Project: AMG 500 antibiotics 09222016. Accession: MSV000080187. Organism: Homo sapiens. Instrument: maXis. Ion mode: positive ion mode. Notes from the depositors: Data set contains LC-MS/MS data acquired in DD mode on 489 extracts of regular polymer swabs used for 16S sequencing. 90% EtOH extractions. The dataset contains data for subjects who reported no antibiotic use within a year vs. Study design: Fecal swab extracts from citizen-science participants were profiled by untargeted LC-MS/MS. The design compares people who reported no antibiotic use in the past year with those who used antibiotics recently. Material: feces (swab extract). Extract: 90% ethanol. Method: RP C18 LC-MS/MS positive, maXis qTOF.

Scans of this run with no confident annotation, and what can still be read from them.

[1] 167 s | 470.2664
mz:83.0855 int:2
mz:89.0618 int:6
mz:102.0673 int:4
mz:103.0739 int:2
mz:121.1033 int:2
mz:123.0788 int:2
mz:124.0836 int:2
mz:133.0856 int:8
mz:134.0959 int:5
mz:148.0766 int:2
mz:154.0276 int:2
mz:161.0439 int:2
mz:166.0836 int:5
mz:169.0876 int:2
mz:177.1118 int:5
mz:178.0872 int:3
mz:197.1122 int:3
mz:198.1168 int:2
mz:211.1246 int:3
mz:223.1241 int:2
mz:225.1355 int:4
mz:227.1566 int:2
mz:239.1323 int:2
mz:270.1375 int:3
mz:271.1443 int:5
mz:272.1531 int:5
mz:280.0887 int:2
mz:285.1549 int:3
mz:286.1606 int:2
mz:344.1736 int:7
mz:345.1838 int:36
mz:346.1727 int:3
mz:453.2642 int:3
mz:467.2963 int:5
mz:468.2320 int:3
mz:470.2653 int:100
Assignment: By mass alone: 134.0959 C9H12N+, 83.0855 C6H11+.

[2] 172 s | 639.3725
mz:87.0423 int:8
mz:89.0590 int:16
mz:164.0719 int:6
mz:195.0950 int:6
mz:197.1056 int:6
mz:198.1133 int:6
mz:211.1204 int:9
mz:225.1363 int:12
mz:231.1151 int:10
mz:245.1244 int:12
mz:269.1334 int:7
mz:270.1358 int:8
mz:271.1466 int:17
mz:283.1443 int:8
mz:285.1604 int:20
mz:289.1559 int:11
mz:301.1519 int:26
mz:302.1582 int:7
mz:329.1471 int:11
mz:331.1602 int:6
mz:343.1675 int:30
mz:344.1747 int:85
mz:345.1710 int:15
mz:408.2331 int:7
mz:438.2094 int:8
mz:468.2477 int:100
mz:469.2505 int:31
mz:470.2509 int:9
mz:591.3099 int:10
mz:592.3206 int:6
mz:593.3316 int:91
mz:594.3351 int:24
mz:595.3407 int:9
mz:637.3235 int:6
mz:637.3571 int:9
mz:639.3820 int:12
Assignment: C35H51N4O7+; most likely C35H50N4O7 as [M+H]+. No structure assigned. This scan alone may not settle the call.
Peak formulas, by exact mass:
198.1133 = C10H16NO3+
245.1244 = C9H17N4O4+
271.1466 = C21H19+
283.1443 = C17H19N2O2+
285.1604 = C17H21N2O2+
289.1559 = C16H21N2O3+
301.1519 = C12H21N4O5+
329.1471 = C13H21N4O6+
331.1602 = C13H23N4O6+
344.1747 = C22H22N3O+
468.2477 = C26H34N3O5+
593.3316 = C33H45N4O6+ (loss of C2H6O)
639.3820 = C35H51N4O7+ precursor

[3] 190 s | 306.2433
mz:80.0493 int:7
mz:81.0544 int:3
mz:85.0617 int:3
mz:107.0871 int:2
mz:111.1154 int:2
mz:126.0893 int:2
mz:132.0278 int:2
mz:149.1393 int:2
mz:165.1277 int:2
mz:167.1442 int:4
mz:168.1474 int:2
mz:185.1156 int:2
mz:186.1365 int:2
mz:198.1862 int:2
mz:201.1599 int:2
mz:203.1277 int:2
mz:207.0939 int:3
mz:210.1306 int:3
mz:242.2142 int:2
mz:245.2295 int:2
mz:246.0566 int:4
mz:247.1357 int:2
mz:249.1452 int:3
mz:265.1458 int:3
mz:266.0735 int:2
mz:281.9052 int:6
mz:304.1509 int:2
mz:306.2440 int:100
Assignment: Best ion formula, uncertain: C19H32NO2+.

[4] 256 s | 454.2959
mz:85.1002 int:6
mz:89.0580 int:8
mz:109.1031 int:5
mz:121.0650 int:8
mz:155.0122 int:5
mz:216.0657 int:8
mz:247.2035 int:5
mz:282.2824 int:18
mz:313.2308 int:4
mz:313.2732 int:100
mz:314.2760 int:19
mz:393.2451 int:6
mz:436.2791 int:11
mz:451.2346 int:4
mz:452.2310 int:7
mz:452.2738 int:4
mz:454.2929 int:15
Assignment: The ion is C21H45NO7P+. Likely class: Glycerophospholipids. This scan alone may not settle the call.
Peak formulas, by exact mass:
85.1002 = C6H13+
121.0650 = C8H9O+
313.2732 = C19H37O3+
454.2929 = C21H45NO7P+ precursor

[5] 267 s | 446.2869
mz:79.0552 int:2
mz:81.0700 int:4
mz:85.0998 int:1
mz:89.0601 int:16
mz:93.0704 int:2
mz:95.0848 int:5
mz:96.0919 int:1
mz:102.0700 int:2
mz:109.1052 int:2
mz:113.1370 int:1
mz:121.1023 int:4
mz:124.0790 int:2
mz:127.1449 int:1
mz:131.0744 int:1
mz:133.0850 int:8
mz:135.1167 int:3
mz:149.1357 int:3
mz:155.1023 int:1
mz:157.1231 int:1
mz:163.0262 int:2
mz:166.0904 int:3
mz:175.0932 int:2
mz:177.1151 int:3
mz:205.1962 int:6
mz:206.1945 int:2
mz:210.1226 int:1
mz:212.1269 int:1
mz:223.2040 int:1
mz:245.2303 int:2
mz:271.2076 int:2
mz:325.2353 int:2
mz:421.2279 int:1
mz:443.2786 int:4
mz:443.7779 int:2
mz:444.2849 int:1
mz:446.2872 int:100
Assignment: By mass alone: 157.1231 C9H17O2+, 135.1167 C10H15+, 121.1023 C9H13+, 95.0848 C7H11+, 93.0704 C7H9+, 89.0601 C4H9O2+, 81.0700 C6H9+, 79.0552 C6H7+. Commonly read as 89.0601 (polyethylene glycol unit), though other structures fit.

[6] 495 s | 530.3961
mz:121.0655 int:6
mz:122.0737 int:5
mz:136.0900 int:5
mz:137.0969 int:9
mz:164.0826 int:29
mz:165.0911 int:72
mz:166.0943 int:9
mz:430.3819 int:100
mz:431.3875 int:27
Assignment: By mass alone: 137.0969 C9H13O+, 121.0655 C8H9O+. Formula candidates: C31H52N3O4+ (score 0.17, explains 84%).
